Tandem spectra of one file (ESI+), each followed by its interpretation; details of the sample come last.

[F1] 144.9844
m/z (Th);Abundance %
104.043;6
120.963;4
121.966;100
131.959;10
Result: Best ion formula, uncertain: C5H2N2NaS+. Much of the strong signal is not assigned to this ion. Observed at 8.3 min.

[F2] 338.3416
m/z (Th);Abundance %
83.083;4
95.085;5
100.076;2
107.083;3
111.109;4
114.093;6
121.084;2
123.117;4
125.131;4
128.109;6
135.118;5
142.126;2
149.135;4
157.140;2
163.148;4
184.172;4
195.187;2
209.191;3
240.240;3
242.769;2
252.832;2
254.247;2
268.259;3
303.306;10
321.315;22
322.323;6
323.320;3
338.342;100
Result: Precursor loses NH3 to 321.315, H2O + NH3 to 303.306. Likely the lipid FA 22:1 amide (C22H43NO, [M+H]+). Observed at 8.3 min.

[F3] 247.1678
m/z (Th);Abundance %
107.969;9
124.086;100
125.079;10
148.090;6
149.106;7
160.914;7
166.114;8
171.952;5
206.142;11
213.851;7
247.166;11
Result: Best ion formula, uncertain: C16H23O2+. A better scan would help confirm this. Much of the strong signal is not assigned to this ion. Observed at 8.4 min.

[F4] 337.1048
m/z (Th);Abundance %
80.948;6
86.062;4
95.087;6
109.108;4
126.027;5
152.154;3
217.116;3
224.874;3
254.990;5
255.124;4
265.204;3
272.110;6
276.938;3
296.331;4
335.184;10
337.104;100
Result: Best ion formula, uncertain: C18H18NaO5+. A better scan would help confirm this. Observed at 8.5 min.

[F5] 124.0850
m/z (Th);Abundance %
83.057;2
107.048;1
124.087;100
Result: Best ion formula, uncertain: C6H10N3+. Observed at 8.3 min.

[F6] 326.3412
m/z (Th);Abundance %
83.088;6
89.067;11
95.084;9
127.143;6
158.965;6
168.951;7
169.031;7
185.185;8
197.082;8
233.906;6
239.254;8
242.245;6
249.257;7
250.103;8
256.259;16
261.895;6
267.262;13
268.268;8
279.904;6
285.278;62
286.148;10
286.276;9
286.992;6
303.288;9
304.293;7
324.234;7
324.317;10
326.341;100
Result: Best ion formula, uncertain: C21H44NO+. A better scan would help confirm this. Much of the strong signal is not assigned to this ion. Observed at 8.0 min.

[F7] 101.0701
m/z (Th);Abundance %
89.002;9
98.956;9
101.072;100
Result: Best ion formula, uncertain: C4H9N2O+. A better scan would help confirm this. Observed at 8.4 min.

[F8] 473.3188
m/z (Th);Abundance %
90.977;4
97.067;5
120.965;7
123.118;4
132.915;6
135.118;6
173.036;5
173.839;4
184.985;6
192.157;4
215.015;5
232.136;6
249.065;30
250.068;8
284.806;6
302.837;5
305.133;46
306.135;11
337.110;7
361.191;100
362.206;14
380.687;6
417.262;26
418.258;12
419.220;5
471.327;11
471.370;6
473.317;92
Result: Best ion formula, uncertain: C29H46O3P+. A better scan would help confirm this. Observed at 8.2 min.

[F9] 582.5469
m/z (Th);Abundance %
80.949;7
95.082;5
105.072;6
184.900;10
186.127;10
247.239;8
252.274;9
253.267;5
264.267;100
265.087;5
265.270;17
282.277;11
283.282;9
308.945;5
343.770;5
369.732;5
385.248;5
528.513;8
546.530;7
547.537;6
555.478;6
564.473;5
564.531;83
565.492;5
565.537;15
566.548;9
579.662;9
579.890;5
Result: A weak lead: Cer 36:1;O3, C36H71NO4, [M+H]+. A better scan would help confirm this. Observed at 8.7 min.

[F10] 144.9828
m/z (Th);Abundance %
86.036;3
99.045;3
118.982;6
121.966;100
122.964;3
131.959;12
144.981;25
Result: Likely inorganic or metal-containing ion. Observed at 8.3 min.

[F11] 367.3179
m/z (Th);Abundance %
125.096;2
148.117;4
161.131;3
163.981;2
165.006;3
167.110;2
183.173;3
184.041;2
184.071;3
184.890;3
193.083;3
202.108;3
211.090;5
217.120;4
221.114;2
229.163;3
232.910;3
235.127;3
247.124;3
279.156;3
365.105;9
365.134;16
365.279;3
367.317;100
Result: Best ion formula, uncertain: C21H44NaO3+. A better scan would help confirm this. Observed at 8.0 min.

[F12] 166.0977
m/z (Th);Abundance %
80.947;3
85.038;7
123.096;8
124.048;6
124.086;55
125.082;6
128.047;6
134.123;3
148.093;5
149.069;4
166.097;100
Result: Precursor loses C2H2O to 124.086. Formula candidates: C8H12N3O+ (score 0.30, explains 26%). Observed at 8.5 min.

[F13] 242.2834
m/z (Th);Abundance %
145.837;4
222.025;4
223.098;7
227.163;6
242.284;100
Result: Best ion formula, uncertain: C16H36N+. Observed at 8.0 min.

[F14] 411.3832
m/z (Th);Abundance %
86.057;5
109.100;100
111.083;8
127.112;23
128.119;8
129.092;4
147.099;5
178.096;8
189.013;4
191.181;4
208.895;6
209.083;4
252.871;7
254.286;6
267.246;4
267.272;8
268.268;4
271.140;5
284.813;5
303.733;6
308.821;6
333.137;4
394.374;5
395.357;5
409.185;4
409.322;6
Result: Best ion formula, uncertain: C26H51O3+. Likely class: Fatty Acyls. Observed at 8.2 min.
Candidates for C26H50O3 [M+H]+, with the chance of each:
- 4-(oxolan-2-yl)butan-2-yl octadecanoate, CCCCCCCCCCCCCCCCCC(=O)OC(C)CCC1CCCO1: 10%
- something else: 90%

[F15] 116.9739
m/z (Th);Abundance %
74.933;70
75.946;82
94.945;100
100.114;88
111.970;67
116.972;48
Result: Best ion formula, uncertain: C4H2ClO2+. Much of the strong signal is not assigned to this ion. Observed at 8.0 min.

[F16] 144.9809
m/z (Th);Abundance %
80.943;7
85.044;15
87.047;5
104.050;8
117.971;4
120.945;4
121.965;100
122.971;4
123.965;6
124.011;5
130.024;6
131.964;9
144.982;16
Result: Likely inorganic or metal-containing ion. Observed at 8.4 min.

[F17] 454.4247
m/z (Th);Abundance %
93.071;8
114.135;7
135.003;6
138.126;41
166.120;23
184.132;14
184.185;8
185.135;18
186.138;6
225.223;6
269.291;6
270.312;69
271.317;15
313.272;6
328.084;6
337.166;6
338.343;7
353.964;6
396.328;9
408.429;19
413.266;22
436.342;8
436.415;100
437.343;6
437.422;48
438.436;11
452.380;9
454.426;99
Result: Precursor loses H2O to 436.415. Best ion formula, uncertain: C28H56NO3+. Observed at 8.2 min.

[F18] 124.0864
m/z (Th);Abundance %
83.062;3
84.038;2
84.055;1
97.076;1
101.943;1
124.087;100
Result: Precursor loses HCN to 97.076. Fragments: 97.076 C5H9N2+, 84.055 C3H6N3+. Best ion formula, uncertain: C6H10N3+. Observed at 8.3 min.

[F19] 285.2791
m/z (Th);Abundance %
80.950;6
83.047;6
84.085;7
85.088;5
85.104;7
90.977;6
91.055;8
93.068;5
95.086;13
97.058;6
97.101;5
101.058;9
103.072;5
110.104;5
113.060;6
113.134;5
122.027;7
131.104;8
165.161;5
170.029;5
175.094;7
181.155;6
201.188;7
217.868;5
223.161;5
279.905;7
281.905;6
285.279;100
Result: Best ion formula, uncertain: C18H37O2+. Observed at 8.1 min.

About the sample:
Organism or sample type: Homo sapiens
Mass spectrometer: impact
This injection: material: feces; extract: ethanol-water (9:1); clinical group: healthy; time: day 6; method: C18 reverse phase, ESI positive, Maxis Impact HD
Dataset: Malawi Legume Study
